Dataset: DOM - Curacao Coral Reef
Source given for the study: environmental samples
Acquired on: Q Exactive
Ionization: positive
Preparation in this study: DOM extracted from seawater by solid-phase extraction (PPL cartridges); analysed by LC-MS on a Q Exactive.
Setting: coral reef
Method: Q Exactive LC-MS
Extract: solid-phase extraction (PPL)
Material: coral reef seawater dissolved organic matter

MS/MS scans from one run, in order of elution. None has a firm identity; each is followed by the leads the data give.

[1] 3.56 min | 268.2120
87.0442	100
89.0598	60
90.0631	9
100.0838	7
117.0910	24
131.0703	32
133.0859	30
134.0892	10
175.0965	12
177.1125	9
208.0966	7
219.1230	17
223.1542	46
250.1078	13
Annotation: Likely formula C12H26O5 ([M+NH4]+, ion C12H30NO5+).
Peaks:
223.1542: C10H23O5+ (C2H7N lost)
133.0859: C6H13O3+ (C6H17NO2 lost)
131.0703: C6H11O3+ (C6H19NO2 lost)
117.0910: C6H13O2+ (C6H17NO3 lost)
89.0598: C4H9O2+ (C8H21NO3 lost)
87.0442: C4H7O2+ (C8H23NO3 lost)

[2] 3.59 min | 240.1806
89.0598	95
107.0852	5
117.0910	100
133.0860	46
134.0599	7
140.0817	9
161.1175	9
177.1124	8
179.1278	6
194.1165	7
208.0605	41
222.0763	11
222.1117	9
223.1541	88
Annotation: [M+NH4]+ of C10H22O5; best candidate, uncertain: 3,6,9,12-Tetraoxatetradecan-1-ol, CCOCCOCCOCCOCCO. Class: Organooxygen compounds.
Peaks:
223.1541: C10H23O5+ (NH3 lost)
179.1278: C8H19O4+ (C2H7NO lost)
177.1124: C8H17O4+ (C2H9NO lost)
161.1175: C8H17O3+ (C2H9NO2 lost)
117.0910: C6H13O2+ (C4H13NO3 lost)
107.0852: C8H11+ (C2H15NO5 lost)
89.0598: C4H9O2+ (C6H17NO3 lost)
Possible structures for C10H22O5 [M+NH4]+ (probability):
3,6,9,12-Tetraoxatetradecan-1-ol, CCOCCOCCOCCOCCO (0.67)
none of these (0.33)

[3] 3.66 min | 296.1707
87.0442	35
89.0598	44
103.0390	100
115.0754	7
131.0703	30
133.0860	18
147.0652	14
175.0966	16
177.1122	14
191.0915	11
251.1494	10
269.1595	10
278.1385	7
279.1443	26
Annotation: [M+NH4]+ of C12H22O7; best candidate, uncertain: 1,4,7,10,13,16-hexaoxacyclooctadecan-2-one, O=C1COCCOCCOCCOCCOCCO1.
Peaks:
279.1443: C12H23O7+ (NH3 lost)
269.1595: C11H25O7+ (HCN lost)
251.1494: C11H23O6+ (CH3NO lost)
191.0915: C8H15O5+ (C4H11NO2 lost)
177.1122: C8H17O4+ (C4H9NO3 lost)
175.0966: C8H15O4+ (C4H11NO3 lost)
147.0652: C6H11O4+ (C6H15NO3 lost)
133.0860: C6H13O3+ (C6H13NO4 lost)
131.0703: C6H11O3+ (C6H15NO4 lost)
115.0754: C6H11O2+ (C6H15NO5 lost)
103.0390: C4H7O3+ (C8H19NO4 lost)
89.0598: C4H9O2+
87.0442: C4H7O2+
Possible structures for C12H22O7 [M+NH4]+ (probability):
1,4,7,10,13,16-hexaoxacyclooctadecan-2-one, O=C1COCCOCCOCCOCCOCCO1 (0.66)
none of these (0.34)

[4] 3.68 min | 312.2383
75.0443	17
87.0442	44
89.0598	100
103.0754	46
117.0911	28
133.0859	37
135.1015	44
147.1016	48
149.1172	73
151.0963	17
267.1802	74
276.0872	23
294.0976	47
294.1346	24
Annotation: Likely formula C14H30O6 ([M+NH4]+, ion C14H34NO6+).
Peaks:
267.1802: C12H27O6+ (C2H7N lost)
151.0963: C6H15O4+ (C8H19NO2 lost)
149.1172: C7H17O3+ (C7H17NO3 lost)
147.1016: C7H15O3+ (C7H19NO3 lost)
135.1015: C6H15O3+ (C8H19NO3 lost)
133.0859: C6H13O3+ (C8H21NO3 lost)
117.0911: C6H13O2+ (C8H21NO4 lost)
103.0754: C5H11O2+
89.0598: C4H9O2+
87.0442: C4H7O2+
75.0443: C3H7O2+

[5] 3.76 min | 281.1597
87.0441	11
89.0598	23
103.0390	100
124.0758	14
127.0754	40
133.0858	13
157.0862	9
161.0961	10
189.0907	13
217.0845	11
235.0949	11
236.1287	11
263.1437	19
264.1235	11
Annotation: Tentative composition C12H25O7+.
Peaks:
161.0961: C11H13O+ (CH12O6 lost)
133.0858: C6H13O3+ (C6H12O4 lost)
127.0754: C7H11O2+ (C5H14O5 lost)
103.0390: C4H7O3+ (C8H18O4 lost)
89.0598: C4H9O2+ (C8H16O5 lost)
87.0441: C4H7O2+ (C8H18O5 lost)

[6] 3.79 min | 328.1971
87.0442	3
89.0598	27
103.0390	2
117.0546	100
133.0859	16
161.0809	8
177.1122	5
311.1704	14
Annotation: [M+NH4]+ of C13H26O8, probably COC(=O)COCCOCCOCCOCCOCCO.
Peaks:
311.1704: C13H27O8+ (NH3 lost)
177.1122: C8H17O4+ (piece *CCOCCOCCOCCO)
161.0809: C7H13O4+ (C6H17NO4 lost)
133.0859: C6H13O3+ (piece *CCOCCOCCO)
117.0546: C5H9O3+
89.0598: C4H9O2+ (piece *CCOCCO)
Possible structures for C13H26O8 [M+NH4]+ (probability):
COC(=O)COCCOCCOCCOCCOCCO (0.73)
none of these (0.27)

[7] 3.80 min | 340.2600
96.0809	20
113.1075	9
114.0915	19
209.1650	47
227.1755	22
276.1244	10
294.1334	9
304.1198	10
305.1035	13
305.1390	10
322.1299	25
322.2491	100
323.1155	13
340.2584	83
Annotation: [M+H]+ of C18H33N3O3; best candidate, uncertain: O=C1CCCCCNC(=O)CCCCCNC(=O)CCCCCN1.
Peaks:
340.2584: precursor
322.2491: C18H32N3O2+ (H2O lost)
227.1755: C12H23N2O2+ (C6H11NO lost)
209.1650: C12H21N2O+ (C6H13NO2 lost)
114.0915: C6H12NO+
113.1075: C6H13N2+
96.0809: C6H10N+
Possible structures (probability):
O=C1CCCCCNC(=O)CCCCCNC(=O)CCCCCN1 as [M+H]+ (0.66)
6-[6-(6-aminohexanoylamino)hexanoylamino]hexanoic acid, NCCCCCC(=O)NCCCCCC(=O)NCCCCCC(=O)O as [M+H-H2O]+ (0.03)
none of these (0.31)

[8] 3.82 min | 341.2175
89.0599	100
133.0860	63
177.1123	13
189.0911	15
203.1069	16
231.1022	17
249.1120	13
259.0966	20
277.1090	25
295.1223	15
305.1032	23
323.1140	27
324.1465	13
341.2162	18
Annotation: Likely formula C15H32O8 ([M+H]+, ion C15H33O8+).

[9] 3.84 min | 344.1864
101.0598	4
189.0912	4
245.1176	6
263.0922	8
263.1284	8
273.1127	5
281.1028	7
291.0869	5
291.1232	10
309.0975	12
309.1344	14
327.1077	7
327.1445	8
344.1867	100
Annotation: By mass alone: 101.0598 C5H9O2+. No confident formula. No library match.

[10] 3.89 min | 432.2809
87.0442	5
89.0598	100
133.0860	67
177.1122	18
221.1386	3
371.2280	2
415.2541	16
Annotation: [M+NH4]+ of C18H38O10, probably Nonaethylene glycol, OCCOCCOCCOCCOCCOCCOCCOCCOCCO. Class: Organooxygen compounds.
Peaks:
415.2541: C18H39O10+ (NH3 lost)
177.1122: C8H17O4+ (piece *CCOCCOCCOCCO)
133.0860: C6H13O3+ (piece *CCOCCOCCO)
89.0598: C4H9O2+ (piece *CCOCCO)
87.0442: C4H7O2+
Possible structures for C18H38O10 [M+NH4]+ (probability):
Nonaethylene glycol, OCCOCCOCCOCCOCCOCCOCCOCCOCCO (0.88)
none of these (0.12)

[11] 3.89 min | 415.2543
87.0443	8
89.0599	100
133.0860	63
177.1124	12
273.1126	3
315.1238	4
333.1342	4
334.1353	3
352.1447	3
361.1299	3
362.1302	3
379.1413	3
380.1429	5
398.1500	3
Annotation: [M+H]+ of C18H38O10, probably Nonaethylene glycol, OCCOCCOCCOCCOCCOCCOCCOCCOCCO. Class: Organooxygen compounds.
Peaks:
177.1124: C8H17O4+ (piece *CCOCCOCCOCCO)
133.0860: C6H13O3+ (piece *CCOCCOCCO)
89.0599: C4H9O2+ (piece *CCOCCO)
87.0443: C4H7O2+
Possible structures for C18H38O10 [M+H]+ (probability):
Nonaethylene glycol, OCCOCCOCCOCCOCCOCCOCCOCCOCCO (0.88)
none of these (0.12)

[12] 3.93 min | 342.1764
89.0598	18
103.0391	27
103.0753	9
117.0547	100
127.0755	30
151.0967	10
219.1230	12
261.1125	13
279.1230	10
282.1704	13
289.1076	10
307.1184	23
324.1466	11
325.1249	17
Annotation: Tentatively COC(=O)COCCOCCOCCOCCOCC(=O)O or a related isomer (C13H24O9, [M+NH4]+). Class: Carboxylic acids and derivatives.
Peaks:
219.1230: C10H19O5+ (C3H9NO4 lost)
151.0967: C6H15O4+ (C7H13NO5 lost)
127.0755: C7H11O2+
117.0547: C5H9O3+
103.0753: C5H11O2+
103.0391: C4H7O3+
89.0598: C4H9O2+
Possible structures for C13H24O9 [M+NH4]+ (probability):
COC(=O)COCCOCCOCCOCCOCC(=O)O (0.24)
none of these (0.76)

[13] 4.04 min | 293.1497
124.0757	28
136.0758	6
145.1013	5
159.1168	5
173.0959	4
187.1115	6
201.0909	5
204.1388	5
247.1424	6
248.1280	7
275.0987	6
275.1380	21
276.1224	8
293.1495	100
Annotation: Likely formula C15H20N2O4 ([M+H]+, ion C15H21N2O4+).
Peaks:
293.1495: precursor
276.1224: C15H18NO4+ (NH3 lost)
248.1280: C14H18NO3+ (CH3NO lost)
204.1388: C13H18NO+ (C2H3NO3 lost)
201.0909: C13H13O2+ (C2H8N2O2 lost)
187.1115: C13H15O+ (C2H6N2O3 lost)
173.0959: C12H13O+ (C3H8N2O3 lost)
159.1168: C12H15+ (C3H6N2O4 lost)
145.1013: C11H13+ (C4H8N2O4 lost)
136.0758: C8H10NO+ (C7H11NO3 lost)
124.0757: C7H10NO+ (C8H11NO3 lost)

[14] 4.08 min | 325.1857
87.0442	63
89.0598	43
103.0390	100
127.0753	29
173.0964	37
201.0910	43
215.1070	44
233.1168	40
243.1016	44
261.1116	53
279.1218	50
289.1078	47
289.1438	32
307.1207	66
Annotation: Tentative composition C14H29O8+. A better scan would help confirm this.

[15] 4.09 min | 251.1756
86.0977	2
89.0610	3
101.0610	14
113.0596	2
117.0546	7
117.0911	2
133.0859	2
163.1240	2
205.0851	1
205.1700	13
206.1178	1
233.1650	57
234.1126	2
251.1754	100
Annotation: Composition C14H23N2O2+; not identified further. A better scan would help confirm this.
Peaks:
251.1754: precursor
233.1650: C14H21N2O+ (H2O lost)
205.1700: C13H21N2+ (CH2O2 lost)
Possible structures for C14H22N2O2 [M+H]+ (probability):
CC(C)(Cc1ncc(C2CCCCC2)[nH]1)C(=O)O (0.23)
none of these (0.77)
